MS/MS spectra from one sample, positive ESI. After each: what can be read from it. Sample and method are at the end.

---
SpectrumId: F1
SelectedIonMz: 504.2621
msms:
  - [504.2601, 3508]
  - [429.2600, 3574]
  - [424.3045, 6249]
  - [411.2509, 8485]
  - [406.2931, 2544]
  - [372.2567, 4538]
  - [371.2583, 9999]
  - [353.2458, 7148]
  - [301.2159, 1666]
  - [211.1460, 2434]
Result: Best ion formula, uncertain: C24H42NO8S+. This scan alone may not settle the call. RT = 269 s

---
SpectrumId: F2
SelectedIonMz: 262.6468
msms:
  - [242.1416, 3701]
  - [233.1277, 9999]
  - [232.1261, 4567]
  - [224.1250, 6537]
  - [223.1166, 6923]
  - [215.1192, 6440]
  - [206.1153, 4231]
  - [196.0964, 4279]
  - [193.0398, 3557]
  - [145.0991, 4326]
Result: Formula: undetermined. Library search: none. RT = 289 s

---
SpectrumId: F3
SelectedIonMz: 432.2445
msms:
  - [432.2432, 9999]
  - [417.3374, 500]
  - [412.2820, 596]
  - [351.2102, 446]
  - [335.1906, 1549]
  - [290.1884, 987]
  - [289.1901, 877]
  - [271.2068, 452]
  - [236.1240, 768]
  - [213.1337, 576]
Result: Ion C21H35N3NaO5+, likely [M+Na]+ of C21H35N3O5; structure open. Class: Carboxylic acids and derivatives. Another ion of the same compound would help confirm this. RT = 253 s.
Peak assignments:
  432.2432: precursor
  335.1906: C16H28N2NaO4+ loss of C5H7NO
  271.2068: C19H27O+

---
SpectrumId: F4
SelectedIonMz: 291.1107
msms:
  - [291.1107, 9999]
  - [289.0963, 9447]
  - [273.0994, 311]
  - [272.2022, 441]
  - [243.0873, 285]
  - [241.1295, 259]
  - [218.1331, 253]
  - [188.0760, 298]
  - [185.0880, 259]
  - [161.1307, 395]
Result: Best ion formula, uncertain: C18H15N2O2+. This scan alone may not settle the call. RT = 278 s

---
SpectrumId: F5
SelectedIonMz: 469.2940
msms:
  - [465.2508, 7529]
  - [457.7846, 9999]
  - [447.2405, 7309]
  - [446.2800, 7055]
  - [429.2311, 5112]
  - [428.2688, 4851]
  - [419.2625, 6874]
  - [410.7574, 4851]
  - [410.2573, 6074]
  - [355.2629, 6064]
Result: Formula: undetermined. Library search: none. RT = 300 s

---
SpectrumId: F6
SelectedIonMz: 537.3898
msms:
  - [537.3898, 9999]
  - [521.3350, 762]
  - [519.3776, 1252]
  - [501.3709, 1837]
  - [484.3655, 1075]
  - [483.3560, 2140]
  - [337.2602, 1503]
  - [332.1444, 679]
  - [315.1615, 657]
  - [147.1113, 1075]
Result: Best ion formula, uncertain: C30H53N2O6+. RT = 260 s.
Peak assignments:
  537.3898: precursor
  519.3776: C30H51N2O5+ loss of H2O
  501.3709: C30H49N2O4+ loss of 2 H2O
  483.3560: C30H47N2O3+ loss of 3 H2O
  337.2602: C20H35NO3+•
  147.1113: C6H15N2O2+

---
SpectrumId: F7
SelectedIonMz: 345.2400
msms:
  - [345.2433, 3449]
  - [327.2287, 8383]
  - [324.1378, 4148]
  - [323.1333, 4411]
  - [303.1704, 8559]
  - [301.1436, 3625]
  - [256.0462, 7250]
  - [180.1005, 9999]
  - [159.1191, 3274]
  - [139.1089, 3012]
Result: Precursor loses H2O to 327.2287. Formula: undetermined. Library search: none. RT = 261 s

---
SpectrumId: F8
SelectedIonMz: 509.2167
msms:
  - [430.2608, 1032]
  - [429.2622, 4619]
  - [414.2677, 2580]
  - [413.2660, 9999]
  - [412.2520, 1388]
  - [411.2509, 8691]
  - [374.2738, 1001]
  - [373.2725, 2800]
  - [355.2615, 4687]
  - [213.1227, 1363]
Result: Best ion formula, uncertain: C24H38NaO8S+. RT = 271 s.
Peak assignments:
  429.2622: C24H38NaO5+ loss of SO3
  413.2660: C24H38NaO4+ loss of O4S
  411.2509: C24H36NaO4+ loss of H2O4S
  373.2725: C22H38NaO3+
  355.2615: C22H36NaO2+
  213.1227: C13H18NaO+
Chance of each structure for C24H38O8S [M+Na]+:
  CC(CCC(=O)O)C1CCC2C3C(OS(=O)(=O)O)CC4CC(=O)CCC4(C)C3CC(O)C12C, p=0.35
  other, p=0.65

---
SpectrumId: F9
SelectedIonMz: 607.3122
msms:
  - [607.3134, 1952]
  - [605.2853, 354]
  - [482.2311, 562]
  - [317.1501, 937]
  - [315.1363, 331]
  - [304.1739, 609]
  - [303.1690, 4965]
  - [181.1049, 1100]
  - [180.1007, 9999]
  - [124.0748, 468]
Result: Ion C33H43N4O7+, likely [M+H]+ of C33H42N4O7; structure open. Class: Tetrapyrroles and derivatives. RT = 259 s.
Peak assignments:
  607.3134: precursor
  482.2311: C31H32NO4+
  303.1690: C17H23N2O3+
  180.1007: C10H14NO2+
  124.0748: C7H10NO+

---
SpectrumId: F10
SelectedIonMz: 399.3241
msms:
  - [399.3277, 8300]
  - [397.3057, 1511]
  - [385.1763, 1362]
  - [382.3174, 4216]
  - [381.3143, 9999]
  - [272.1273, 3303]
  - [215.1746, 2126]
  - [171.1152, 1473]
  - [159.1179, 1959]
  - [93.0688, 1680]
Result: The ion is C27H43O2+. RT = 293 s

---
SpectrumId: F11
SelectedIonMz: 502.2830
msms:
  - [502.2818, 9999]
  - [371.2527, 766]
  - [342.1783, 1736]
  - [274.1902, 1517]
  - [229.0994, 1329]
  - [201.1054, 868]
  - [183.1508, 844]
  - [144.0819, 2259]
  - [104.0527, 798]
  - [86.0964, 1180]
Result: Best ion formula, uncertain: C26H40N5O3S+. RT = 262 s.
Peak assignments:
  502.2818: precursor
  371.2527: C23H35N2S+
  342.1783: C19H24N3O3+
  274.1902: C16H24N3O+
  201.1054: C9H17N2OS+
  104.0527: C4H10NS+
  86.0964: C5H12N+
Chance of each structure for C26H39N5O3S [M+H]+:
  CCC(C)C(NC(=O)C1CCCN1C(=O)C(N)CCSC)C(=O)NCCc1c[nH]c2ccccc12 (in silico), p=0.11
  other, p=0.89

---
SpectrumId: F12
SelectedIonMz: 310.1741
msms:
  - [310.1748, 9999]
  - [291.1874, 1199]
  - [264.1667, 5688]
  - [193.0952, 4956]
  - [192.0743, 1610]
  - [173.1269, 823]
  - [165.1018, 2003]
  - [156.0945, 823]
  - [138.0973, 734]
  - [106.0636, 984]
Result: Best ion formula, uncertain: C15H24N3O4+. This scan alone may not settle the call. RT = 300 s

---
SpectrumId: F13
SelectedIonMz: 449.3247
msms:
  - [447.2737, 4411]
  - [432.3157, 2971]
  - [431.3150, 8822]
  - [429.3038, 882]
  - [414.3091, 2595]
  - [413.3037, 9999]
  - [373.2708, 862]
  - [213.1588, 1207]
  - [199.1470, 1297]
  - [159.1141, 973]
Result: Ion C27H45O5+, likely [M+H]+ of C27H44O5; structure open. RT = 291 s.
Peak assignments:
  431.3150: C27H43O4+ loss of H2O
  413.3037: C27H41O3+ loss of 2 H2O
  373.2708: C24H37O3+ loss of C3H8O2
  199.1470: C15H19+

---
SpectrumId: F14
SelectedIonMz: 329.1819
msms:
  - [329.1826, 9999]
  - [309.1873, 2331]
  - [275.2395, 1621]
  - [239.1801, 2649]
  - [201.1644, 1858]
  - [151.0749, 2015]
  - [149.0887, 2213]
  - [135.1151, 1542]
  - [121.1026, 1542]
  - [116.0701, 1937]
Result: Best ion formula, uncertain: C17H26N2NaO3+. Another ion of the same compound would help confirm this. RT = 258 s

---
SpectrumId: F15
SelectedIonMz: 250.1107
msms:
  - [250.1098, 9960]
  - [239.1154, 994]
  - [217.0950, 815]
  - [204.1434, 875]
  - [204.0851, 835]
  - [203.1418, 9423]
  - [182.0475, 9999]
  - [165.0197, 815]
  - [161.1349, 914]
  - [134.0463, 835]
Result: [M+H]+ of C11H15N5S; best candidate, uncertain: N-(3-methylbut-2-enyl)-2-methylsulfanyl-7H-purin-6-amine, CSc1nc(NCC=C(C)C)c2[nH]cnc2n1. This scan alone may not settle the call. RT = 265 s.
Peak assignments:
  250.1098: precursor
  182.0475: C6H8N5S+ loss of C5H8
  134.0463: C5H4N5+
Chance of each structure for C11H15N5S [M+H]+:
  N-(3-methylbut-2-enyl)-2-methylsulfanyl-7H-purin-6-amine, CSc1nc(NCC=C(C)C)c2[nH]cnc2n1, p=0.54
  other, p=0.46

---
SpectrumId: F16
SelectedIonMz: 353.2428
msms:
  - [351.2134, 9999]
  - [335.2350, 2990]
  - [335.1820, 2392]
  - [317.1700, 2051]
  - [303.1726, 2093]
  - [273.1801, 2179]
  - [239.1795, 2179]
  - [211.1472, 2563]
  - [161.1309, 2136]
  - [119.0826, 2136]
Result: Formula: undetermined. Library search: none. RT = 267 s

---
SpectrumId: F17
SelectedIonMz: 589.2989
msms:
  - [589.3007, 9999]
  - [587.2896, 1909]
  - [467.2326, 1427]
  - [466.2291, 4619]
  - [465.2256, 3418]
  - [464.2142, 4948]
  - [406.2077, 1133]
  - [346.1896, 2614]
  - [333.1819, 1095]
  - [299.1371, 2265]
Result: Ion C33H41N4O6+, likely [M+H]+ of C33H40N4O6; structure open. Class: Tetrapyrroles and derivatives. RT = 285 s.
Peak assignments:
  589.3007: precursor
  466.2291: C26H32N3O5+
  465.2256: C28H33O6+
  464.2142: C26H30N3O5+
  406.2077: C21H30N2O6+•
  346.1896: C22H24N3O+
  299.1371: C17H19N2O3+
Chance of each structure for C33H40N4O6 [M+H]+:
  C=CC1=C(C)C(CC2=NC(=Cc3[nH]c(CC4NC(=O)C(C)=C4CC)c(C)c3CCC(=O)O)C(CCC(=O)O)=C2C)NC1=O, p=0.38
  CCC1=C(C)C(=O)N=C1C=c1[nH]c(=Cc2[nH]c(CC3NC(=O)C(CC)=C3C)c(C)c2CCC(=O)O)c(CCC(=O)O)c1C, p=0.05
  CCC1=C(C)C(C=c2[nH]c(=Cc3[nH]c(CC4NC(=O)C(C)=C4CC)c(C)c3CCC(=O)O)c(CCC(=O)O)c2C)=NC1=O, p=0.04
  CCC1=C(C)C(=CC2=NC(=Cc3[nH]c(CC4NC(=O)C(C)=C4CC)c(C)c3CCC(=O)O)C(CCC(=O)O)=C2C)NC1=O (in silico), p=0.03
  other, p=0.50

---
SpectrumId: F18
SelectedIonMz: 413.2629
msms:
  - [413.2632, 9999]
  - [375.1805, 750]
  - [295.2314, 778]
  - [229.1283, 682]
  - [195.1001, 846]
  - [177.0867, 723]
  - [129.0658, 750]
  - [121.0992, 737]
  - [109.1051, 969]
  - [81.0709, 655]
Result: Best ion formula, uncertain: C24H38NaO4+. This scan alone may not settle the call. RT = 279 s

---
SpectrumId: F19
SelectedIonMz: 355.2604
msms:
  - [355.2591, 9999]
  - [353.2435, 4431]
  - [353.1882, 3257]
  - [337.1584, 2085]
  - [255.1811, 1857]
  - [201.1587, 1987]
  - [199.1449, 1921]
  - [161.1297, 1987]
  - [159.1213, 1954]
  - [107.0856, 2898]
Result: Best ion formula, uncertain: C24H35O2+. This scan alone may not settle the call. Much of the strong signal is not assigned to this ion. RT = 261 s

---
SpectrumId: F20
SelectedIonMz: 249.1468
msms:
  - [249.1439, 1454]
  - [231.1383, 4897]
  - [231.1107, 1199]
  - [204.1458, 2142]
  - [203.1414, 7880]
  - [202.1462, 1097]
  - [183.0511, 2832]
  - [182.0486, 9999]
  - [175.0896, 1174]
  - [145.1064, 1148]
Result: The ion is C15H21O3+. Much of the strong signal is not assigned to this ion. RT = 262 s

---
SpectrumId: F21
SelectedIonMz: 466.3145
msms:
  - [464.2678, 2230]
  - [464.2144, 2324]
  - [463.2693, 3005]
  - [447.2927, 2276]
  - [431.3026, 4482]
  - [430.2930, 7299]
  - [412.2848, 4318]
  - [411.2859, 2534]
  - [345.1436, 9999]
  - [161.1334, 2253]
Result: Best ion formula, uncertain: C26H44NO6+. RT = 258 s

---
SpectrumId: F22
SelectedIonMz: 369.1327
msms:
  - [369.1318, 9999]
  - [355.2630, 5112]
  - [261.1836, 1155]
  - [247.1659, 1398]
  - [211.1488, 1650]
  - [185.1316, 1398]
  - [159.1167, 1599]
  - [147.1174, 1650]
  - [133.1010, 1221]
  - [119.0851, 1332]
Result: Ion C16H26NaO6S+, likely [M+Na]+ of C16H26O6S; structure open. Another ion of the same compound would help confirm this. RT = 288 s.
Peak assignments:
  369.1318: precursor
  261.1836: C15H26NaO2+
  247.1659: C14H24NaO2+
  185.1316: C14H17+
  159.1167: C12H15+
  147.1174: C11H15+
  133.1010: C10H13+
  119.0851: C9H11+

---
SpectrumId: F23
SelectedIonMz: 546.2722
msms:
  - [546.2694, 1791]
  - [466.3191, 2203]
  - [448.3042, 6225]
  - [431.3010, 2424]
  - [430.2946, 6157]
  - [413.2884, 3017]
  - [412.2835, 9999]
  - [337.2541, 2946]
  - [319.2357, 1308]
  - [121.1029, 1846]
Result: Ion C26H44NO9S+, likely [M+H]+ of C26H43NO9S; structure open. Class: Steroids and steroid derivatives. RT = 256 s.
Peak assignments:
  546.2694: precursor
  448.3042: C26H42NO5+ loss of H2O4S
  430.2946: C23H44NO4S+
  412.2835: C23H42NO3S+
Chance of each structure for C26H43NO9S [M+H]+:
  CC(CCC(=O)NCC(=O)O)C1CCC2C3C(OS(=O)(=O)O)CC4CC(O)CCC4(C)C3CC(O)C12C, p=0.19
  CC(CCC(=O)NCC(=O)O)C1CCC2C3C(O)CC4CC(OS(=O)(=O)O)CCC4(C)C3CC(O)C12C, p=0.12
  Cholane glycine derivative, CC(CCC(=O)NCC(=O)O)C1CCC2C3C(O)CC4CC(O)CCC4(C)C3CC(OS(=O)(=O)O)C12C, p=0.05
  other, p=0.64

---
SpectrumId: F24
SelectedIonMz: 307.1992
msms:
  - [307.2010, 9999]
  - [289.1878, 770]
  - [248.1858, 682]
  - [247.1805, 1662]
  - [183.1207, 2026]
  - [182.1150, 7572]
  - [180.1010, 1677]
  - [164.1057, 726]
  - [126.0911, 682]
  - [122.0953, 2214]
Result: Ion C17H27N2O3+, likely [M+H]+ of C17H26N2O3; structure open. RT = 256 s

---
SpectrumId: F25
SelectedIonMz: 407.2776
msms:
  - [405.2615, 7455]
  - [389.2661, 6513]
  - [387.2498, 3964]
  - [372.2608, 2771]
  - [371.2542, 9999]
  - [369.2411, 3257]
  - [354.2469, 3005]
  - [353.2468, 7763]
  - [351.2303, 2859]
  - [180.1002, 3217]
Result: The ion is C24H39O5+. RT = 262 s

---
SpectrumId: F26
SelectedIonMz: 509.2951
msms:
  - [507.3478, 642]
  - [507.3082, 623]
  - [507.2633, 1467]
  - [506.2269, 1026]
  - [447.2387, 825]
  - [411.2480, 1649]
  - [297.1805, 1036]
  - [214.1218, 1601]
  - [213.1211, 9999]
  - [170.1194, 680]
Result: Best ion formula, uncertain: C25H41N4O7+. RT = 263 s.
Peak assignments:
  411.2480: C21H35N2O6+ loss of C4H6N2O
  297.1805: C15H25N2O4+
  213.1211: C10H17N2O3+

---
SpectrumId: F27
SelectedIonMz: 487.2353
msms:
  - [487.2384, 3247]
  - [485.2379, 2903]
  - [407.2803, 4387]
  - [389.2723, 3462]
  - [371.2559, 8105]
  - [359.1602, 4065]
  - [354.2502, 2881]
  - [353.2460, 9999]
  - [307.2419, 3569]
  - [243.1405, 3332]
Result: Best ion formula, uncertain: C24H39O8S+. This scan alone may not settle the call. Much of the strong signal is not assigned to this ion. RT = 262 s

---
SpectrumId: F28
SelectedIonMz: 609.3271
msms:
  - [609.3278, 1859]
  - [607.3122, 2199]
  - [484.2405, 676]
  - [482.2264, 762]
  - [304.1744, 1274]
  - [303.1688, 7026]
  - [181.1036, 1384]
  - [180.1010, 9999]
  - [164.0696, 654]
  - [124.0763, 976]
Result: Ion C33H45N4O7+, likely [M+H]+ of C33H44N4O7; structure open. RT = 266 s.
Peak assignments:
  609.3278: precursor
  484.2405: C26H34N3O6+
  482.2264: C26H32N3O6+
  303.1688: C17H23N2O3+
  180.1010: C10H14NO2+
  164.0696: C9H10NO2+
  124.0763: C7H10NO+
Chance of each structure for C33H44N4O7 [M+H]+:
  CCC1=C(C)C(Cc2[nH]c(Cc3[nH]c(CC4NC(=O)C(C)=C4CCO)c(C)c3CCC(=O)O)c(CCC(=O)O)c2C)NC1=O, p=0.30
  CC=C1C(=O)NC(Cc2[nH]c(Cc3[nH]c(=CC4NC(=O)C(C)C4CC)c(=CO)c3CCC(=O)O)c(CCC(=O)O)c2C)C1C, p=0.04
  CCC1C(=O)NC(Cc2[nH]c(Cc3[nH]c(C=C4NC(=O)C(C)C4CC)c(C)c3CCC(=O)O)c(CCC(=O)O)c2C)C1=CO, p=0.04
  other, p=0.62

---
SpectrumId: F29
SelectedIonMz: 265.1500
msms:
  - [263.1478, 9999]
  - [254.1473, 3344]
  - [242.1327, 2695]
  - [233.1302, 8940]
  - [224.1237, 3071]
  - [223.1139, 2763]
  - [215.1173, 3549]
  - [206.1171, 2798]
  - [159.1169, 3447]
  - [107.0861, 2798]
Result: Formula: undetermined. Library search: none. RT = 290 s

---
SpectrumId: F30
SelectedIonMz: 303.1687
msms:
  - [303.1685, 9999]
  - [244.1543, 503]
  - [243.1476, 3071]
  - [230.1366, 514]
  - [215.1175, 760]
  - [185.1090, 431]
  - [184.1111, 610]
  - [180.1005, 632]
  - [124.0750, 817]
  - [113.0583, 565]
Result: Ion C17H23N2O3+, likely [M+H]+ of C17H22N2O3; structure open. RT = 293 s.
Peak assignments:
  303.1685: precursor
  244.1543: C15H20N2O+•
  243.1476: C15H19N2O+ loss of C2H4O2
  215.1175: C13H15N2O+ loss of C4H8O2
  184.1111: C13H14N+
  180.1005: C10H14NO2+
  124.0750: C7H10NO+
  113.0583: C6H9O2+

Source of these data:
Organism or sample type: Mus musculus
Instrument: maXis
Study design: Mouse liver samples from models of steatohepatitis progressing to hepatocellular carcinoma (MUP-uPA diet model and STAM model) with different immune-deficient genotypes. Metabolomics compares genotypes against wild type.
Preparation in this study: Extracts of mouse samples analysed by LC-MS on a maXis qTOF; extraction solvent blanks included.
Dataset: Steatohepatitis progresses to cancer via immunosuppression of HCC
